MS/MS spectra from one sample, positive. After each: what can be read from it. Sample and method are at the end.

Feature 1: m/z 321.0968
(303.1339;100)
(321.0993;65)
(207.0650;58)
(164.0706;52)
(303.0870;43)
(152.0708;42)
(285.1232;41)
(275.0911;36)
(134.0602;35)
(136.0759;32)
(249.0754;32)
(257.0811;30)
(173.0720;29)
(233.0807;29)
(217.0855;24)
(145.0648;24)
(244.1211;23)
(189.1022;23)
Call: Neutral losses: H2O to 303.0870, CH2O2 to 275.0911, CH2O2 + H2O to 257.0811, C6H8O6 to 145.0648. Small ions: 152.0708 C8H10NO2+, 136.0759 C8H10NO+. Possible markers: 136.0759 (tyrosine immonium). CE 27.5.

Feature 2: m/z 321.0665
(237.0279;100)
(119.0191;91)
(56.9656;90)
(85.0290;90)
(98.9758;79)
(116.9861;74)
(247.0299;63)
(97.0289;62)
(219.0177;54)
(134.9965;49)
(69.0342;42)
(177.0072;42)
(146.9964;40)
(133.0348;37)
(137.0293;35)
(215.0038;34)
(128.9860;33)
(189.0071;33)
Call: Small ions: 97.0289 C5H5O2+, 85.0290 C4H5O2+. CE 27.5.

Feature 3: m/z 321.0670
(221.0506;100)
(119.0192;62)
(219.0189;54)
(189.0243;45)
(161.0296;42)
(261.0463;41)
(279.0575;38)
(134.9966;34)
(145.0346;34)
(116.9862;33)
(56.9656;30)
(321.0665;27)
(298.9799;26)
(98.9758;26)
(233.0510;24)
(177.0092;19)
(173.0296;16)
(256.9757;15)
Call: Neutral losses: C2H2O to 279.0575, C2H4O2 to 261.0463, C5H8O4 to 189.0243, C6H8O6 to 145.0346. CE 27.5.

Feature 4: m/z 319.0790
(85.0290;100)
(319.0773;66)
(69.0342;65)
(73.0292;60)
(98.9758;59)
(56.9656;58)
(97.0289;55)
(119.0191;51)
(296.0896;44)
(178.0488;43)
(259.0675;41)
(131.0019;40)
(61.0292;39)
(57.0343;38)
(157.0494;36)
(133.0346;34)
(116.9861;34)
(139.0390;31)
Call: Small ions: 139.0390 C7H7O3+, 97.0289 C5H5O2+, 85.0290 C4H5O2+. CE 27.5.

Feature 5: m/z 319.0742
(319.0744;100) C15H15N2O4S+ precursor
(259.0533;43) C13H11N2O2S+ loss of C2H4O2
(204.0477;37) C11H10NOS+
(247.0536;29) C12H11N2O2S+ loss of C3H4O2
(202.0319;28) C11H8NOS+
(167.0703;12) C9H11O3+
(147.0262;11) C9H7S+
(248.0369;10)
(273.0695;10) C14H13N2O2S+ loss of CH2O2
(133.0648;10) C9H9O+
(123.0441;9) C7H7O2+
(171.0677;8) C11H9NO+•
(301.0660;8)
(121.0649;7) C8H9O+
(81.0704;7) C6H9+
(219.0586;6) C11H11N2OS+
(301.1114;6)
(161.0600;6) C10H9O2+
Call: Likely formula C15H14N2O4S ([M+H]+, ion C15H15N2O4S+). (p = 0.81). CE 27.5.

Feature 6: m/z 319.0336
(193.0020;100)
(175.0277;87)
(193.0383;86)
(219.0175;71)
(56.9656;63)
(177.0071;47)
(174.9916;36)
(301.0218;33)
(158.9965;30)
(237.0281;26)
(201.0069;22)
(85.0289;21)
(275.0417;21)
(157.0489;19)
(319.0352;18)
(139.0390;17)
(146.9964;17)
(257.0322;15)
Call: Small ions: 139.0390 C7H7O3+, 85.0289 C4H5O2+. CE 27.5.

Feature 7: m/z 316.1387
(154.0862;100) C8H12NO2+
Call: Likely formula C14H21NO7 ([M+H]+, ion C14H22NO7+). (p = 0.88). CE 27.5.

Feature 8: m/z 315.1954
(159.0805;100) C11H11O+
(191.0340;46)
(79.0549;23) C6H7+
(137.0962;21) C9H13O+
(135.0805;16) C9H11O+
(297.1848;15) C20H25O2+ loss of H2O
(81.0705;13) C6H9+
(105.0704;13) C8H9+
(107.0496;13) C7H7O+
(151.0390;11) C8H7O3+
(213.1274;11) C15H17O+
(119.0857;10) C9H11+
(315.1949;10) C20H27O3+ precursor
(107.0859;9) C8H11+
(135.0440;9) C8H7O2+
(121.0649;9) C8H9O+
(300.0636;9)
(163.0389;9) C9H7O3+
Call: [M+H]+ of C20H26O3; a weak lead is 4-Oxoretinoic acid, CC(C=CC1=C(C)C(=O)CCC1(C)C)=CC=CC(C)=CC(=O)O or something close to it. (p = 0.52). CE 27.5.
Candidates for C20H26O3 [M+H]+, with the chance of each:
  4-Oxoretinoic acid, CC(C=CC1=C(C)C(=O)CCC1(C)C)=CC=CC(C)=CC(=O)O: 14%
  other: 86%

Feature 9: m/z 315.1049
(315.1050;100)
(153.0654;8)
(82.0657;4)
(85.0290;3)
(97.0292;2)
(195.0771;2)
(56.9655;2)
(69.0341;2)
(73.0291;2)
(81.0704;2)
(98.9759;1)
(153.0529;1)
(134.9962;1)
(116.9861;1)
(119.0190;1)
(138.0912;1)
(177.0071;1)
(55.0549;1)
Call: Neutral losses: C6H10O5 to 153.0529. Small ions: 138.0912 C8H12NO+, 97.0292 C5H5O2+, 85.0290 C4H5O2+, 82.0657 C5H8N+, 81.0704 C6H9+, 73.0291 C3H5O2+, 69.0341 C4H5O+, 55.0549 C4H7+. CE 27.5.

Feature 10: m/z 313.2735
(313.2735;100) C19H37O3+ precursor
(57.0707;49) C4H9+
(71.0863;32) C5H11+
(298.1071;28)
(95.0860;18) C7H11+
(85.1018;18) C6H13+
(58.0659;17)
(299.1148;16)
(57.0344;15) C3H5O+
(81.0705;14) C6H9+
(67.0550;10) C5H7+
(83.0861;9) C6H11+
(109.1015;9) C8H13+
(69.0707;8) C5H9+
(55.0550;6) C4H7+
(107.0497;6) C7H7O+
(97.1018;6) C7H13+
(151.0751;5)
Call: Likely the lipid MG 16:0 (C19H38O4, [M+H-H2O]+). (p = 0.81). CE 27.5.

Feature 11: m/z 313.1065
(285.1118;100) C17H17O4+ loss of CO
(178.0777;7)
(313.1070;6) C18H17O5+ precursor
(198.0672;5)
(286.1151;5)
(221.0961;4) C16H13O+ loss of C2H4O4
(193.1008;4)
(229.0856;4)
(165.0699;3)
(155.0857;3)
(239.1060;3)
(181.0654;3)
(183.0808;3)
(267.1014;3)
(211.0755;2)
(211.1112;2)
(153.0699;2)
(182.0727;2)
Call: Likely formula C18H16O5 ([M+H]+, ion C18H17O5+). (p = 0.82). CE 27.5.

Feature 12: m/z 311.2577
(311.2577;100) C19H35O3+ precursor
(69.0706;63) C5H9+
(55.0550;56) C4H7+
(83.0861;54) C6H11+
(161.0960;50) C11H13O+
(135.0441;37)
(97.1016;36) C7H13+
(57.0707;25) C4H9+
(57.0343;22) C3H5O+
(71.0862;17) C5H11+
(81.0704;11) C6H9+
(111.1169;9) C8H15+
(93.0703;8) C7H9+
(67.0548;8) C5H7+
(121.1013;7) C9H13+
(79.0547;6) C6H7+
(95.0859;6) C7H11+
(97.0653;6) C6H9O+
Call: A weak lead: MG 16:1, C19H36O4, [M+H-H2O]+. (p = 0.50). CE 27.5.

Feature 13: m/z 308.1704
(146.1175;100) C7H16NO2+
(128.1072;73) C7H14NO+
(308.1705;64) C13H26NO7+ precursor
(85.0291;62) C4H5O2+
(73.0292;36) C3H5O2+
(69.0343;31) C4H5O+
(97.0290;30) C5H5O2+
(129.0912;29) C7H13O2+
(111.0808;28) C7H11O+
(85.0653;25) C5H9O+
(204.0868;24) C8H14NO5+
(57.0344;24) C3H5O+
(111.0442;22) C6H7O2+
(237.0285;20)
(177.0555;19) C10H9O3+
(69.0708;18) C5H9+
(98.9759;17)
(127.0390;16) C6H7O3+
Call: Best ion formula, uncertain: C13H26NO7+. (p = 0.63). CE 27.5.

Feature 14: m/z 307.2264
(79.0548;100) C6H7+
(275.2003;98) C18H27O2+ loss of CH4O
(107.0859;83) C8H11+
(55.0550;72) C4H7+
(125.0962;66) C8H13O+
(149.0960;65) C10H13O+
(81.0705;60) C6H9+
(203.1275;58)
(67.0550;58) C5H7+
(93.0703;56) C7H9+
(91.0546;48) C7H7+
(97.1017;46) C7H13+
(107.0494;44) C7H7O+
(105.0702;43) C8H9+
(95.0861;38) C7H11+
(133.1012;34) C10H13+
(119.0856;31) C9H11+
(83.0498;27) C5H7O+
Call: A weak lead: FA 18:4;O methyl ester, C19H30O3, [M+H]+. (p = 0.51). CE 27.5.

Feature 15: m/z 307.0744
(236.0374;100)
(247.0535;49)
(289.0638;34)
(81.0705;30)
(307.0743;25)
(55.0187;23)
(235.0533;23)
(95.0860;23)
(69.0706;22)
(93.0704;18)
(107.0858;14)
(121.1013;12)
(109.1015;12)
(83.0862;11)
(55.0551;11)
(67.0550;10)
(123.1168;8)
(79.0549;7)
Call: Candidate ion formulas, none certain: C14H15N2O4S+, score 0.84. Top candidate: [M+H]+ of C14H14N2O4S. If C14H15N2O4S+: assigned ions: 289.0638 C14H13N2O3S+, 247.0535 C12H11N2O2S+, 236.0374 C11H10NO3S+, 235.0533 C11H11N2O2S+, 107.0858 C8H11+, 95.0860 C7H11+, 93.0704 C7H9+, 83.0862 C6H11+, 81.0705 C6H9+, 79.0549 C6H7+, 69.0706 C5H9+, 67.0550 C5H7+, 55.0551 C4H7+, 55.0187 C3H3O+. Neutral losses: H2O to 289.0638, C2H4O2 to 247.0535. CE 27.5.

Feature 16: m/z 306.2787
(306.2788;100) C20H36NO+ precursor
(98.0605;14) C5H8NO+
(67.0550;8) C5H7+
(81.0705;8) C6H9+
(69.0706;8) C5H9+
(55.0551;6) C4H7+
(95.0860;5) C7H11+
(137.0597;3)
(93.0703;2) C7H9+
(83.0861;2) C6H11+
(79.0548;2) C6H7+
(109.0651;2) C7H9O+
(85.0529;2)
(112.0761;2) C6H10NO+
(107.0857;1) C8H11+
(109.1015;1) C8H13+
(55.0187;1) C3H3O+
(91.0548;1) C7H7+
Call: Likely formula C20H35NO ([M+H]+, ion C20H36NO+). (p = 0.72). CE 27.5.
Candidates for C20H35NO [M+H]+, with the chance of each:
  2-[(8Z,11Z)-heptadeca-8,11-dienyl]-4,5-dihydro-1,3-oxazole, CCCCCC=CCC=CCCCCCCCC1=NCCO1: 49%
  other: 51%

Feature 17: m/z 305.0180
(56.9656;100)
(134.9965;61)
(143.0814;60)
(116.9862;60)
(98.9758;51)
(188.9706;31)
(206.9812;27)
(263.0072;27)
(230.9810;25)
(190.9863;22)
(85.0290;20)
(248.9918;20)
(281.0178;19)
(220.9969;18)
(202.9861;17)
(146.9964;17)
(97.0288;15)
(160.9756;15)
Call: Probably not a sample metabolite as such: calcium adduct ion, CaC9H13O9+. (p = 0.79). CE 27.5.

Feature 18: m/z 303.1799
(123.0442;100) C7H7O2+
(81.0705;85) C6H9+
(137.0597;79) C8H9O2+
(153.0547;74) C8H9O3+
(147.1169;69) C11H15+
(285.1692;58) C15H25O5+ loss of H2O
(105.0702;45) C8H9+
(267.1592;40) C15H23O4+ loss of 2 H2O
(165.1275;37) C11H17O+
(119.0857;35) C9H11+
(67.0550;33) C5H7+
(91.0548;32) C7H7+
(123.1171;31) C9H15+
(275.0913;30)
(121.1013;29) C9H13+
(95.0860;28) C7H11+
(93.0704;25) C7H9+
(79.0548;23) C6H7+
Call: Likely formula C15H26O6 ([M+H]+, ion C15H27O6+). (p = 0.90). CE 27.5.

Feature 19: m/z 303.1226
(137.0597;100) C8H9O2+
(285.1233;32)
(267.1127;25)
(239.1177;14)
(206.0839;12)
(122.0364;7)
(211.1231;6)
(196.0992;6)
(224.0950;5)
(238.1093;5)
(223.0869;4)
(257.1279;4)
(221.1069;4)
(272.1161;3)
(167.0710;2)
(237.1009;2)
(85.0291;2)
(94.0418;2)
Call: Likely formula C17H18O5 ([M+H]+, ion C17H19O5+). (p = 0.82). CE 27.5.
Candidates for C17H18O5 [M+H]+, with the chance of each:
  COc1ccc(CCC(=O)c2c(O)cc(C)cc2O)cc1O: 14%
  1,3-bis(4-hydroxy-3-methoxyphenyl)propan-2-one, COc1cc(CC(=O)Cc2ccc(O)c(OC)c2)ccc1O: 8%
  Griffithane D, COC1=CC(=O)C(CCCc2ccc(O)c(OC)c2)=CC1=O: 5%
  other: 73%

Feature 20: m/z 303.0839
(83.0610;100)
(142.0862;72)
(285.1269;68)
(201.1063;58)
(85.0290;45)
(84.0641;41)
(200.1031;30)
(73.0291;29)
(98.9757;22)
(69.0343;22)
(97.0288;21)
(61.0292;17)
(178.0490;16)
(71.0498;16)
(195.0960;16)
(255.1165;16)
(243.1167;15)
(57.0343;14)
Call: Small ions: 142.0862 C7H12NO2+, 97.0288 C5H5O2+, 85.0290 C4H5O2+, 83.0610 C4H7N2+, 73.0291 C3H5O2+, 71.0498 C4H7O+. CE 27.5.

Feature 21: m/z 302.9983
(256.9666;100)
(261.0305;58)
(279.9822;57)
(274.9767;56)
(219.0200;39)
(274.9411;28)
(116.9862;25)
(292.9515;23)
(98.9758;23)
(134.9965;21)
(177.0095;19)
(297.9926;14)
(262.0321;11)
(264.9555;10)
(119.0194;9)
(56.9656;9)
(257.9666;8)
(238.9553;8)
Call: Reads as metal adduct ion. (p = 0.56). CE 27.5.

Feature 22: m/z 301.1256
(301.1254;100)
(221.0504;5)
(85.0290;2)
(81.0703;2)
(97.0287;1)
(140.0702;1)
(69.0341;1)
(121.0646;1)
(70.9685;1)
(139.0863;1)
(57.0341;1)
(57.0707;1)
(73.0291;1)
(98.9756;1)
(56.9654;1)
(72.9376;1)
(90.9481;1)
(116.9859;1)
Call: Small ions: 121.0646 C8H9O+, 97.0287 C5H5O2+, 85.0290 C4H5O2+, 81.0703 C6H9+, 73.0291 C3H5O2+, 69.0341 C4H5O+, 57.0341 C3H5O+. CE 27.5.

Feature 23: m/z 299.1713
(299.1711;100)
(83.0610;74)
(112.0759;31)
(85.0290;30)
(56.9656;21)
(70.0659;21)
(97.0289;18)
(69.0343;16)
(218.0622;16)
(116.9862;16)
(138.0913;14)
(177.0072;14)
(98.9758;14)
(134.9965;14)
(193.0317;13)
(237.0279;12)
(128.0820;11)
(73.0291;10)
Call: Candidate ion formulas, none certain: C13H23N4O4+, score 0.13. Small ions: 138.0913 C8H12NO+, 128.0820 C5H10N3O+, 112.0759 C6H10NO+, 97.0289 C5H5O2+, 85.0290 C4H5O2+, 83.0610 C4H7N2+, 73.0291 C3H5O2+. CE 27.5.

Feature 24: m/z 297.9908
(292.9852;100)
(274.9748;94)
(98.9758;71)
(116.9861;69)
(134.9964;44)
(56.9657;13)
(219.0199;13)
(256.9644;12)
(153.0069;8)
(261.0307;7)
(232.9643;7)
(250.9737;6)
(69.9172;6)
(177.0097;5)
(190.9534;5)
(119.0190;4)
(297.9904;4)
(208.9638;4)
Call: Reads as inorganic or metal-containing ion. (p = 0.80). CE 27.5.

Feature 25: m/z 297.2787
(81.0705;100) C6H9+
(95.0860;84) C7H11+
(69.0707;61) C5H9+
(109.1015;55) C8H13+
(67.0550;35) C5H7+
(123.1171;28) C9H15+
(83.0862;27) C6H11+
(55.0551;24) C4H7+
(97.1017;19) C7H13+
(111.1172;16) C8H15+
(107.0859;15) C8H11+
(57.0707;14) C4H9+
(93.0704;14) C7H9+
(261.2574;14) C19H33+ loss of 2 H2O
(135.1169;13) C10H15+
(149.1326;12) C11H17+
(121.1012;11) C9H13+
(79.0550;10) C6H7+
Call: Likely formula C19H36O2 ([M+H]+, ion C19H37O2+). (p = 0.75). CE 27.5.

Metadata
Species named by the depositors: Lespedeza thunbergii subsp. Formosa
MS platform: Q Exactive
Dataset: Reference metabolome of Lespedeza thunbergii subsp. Formosa, several tissues, redundant spectra removed
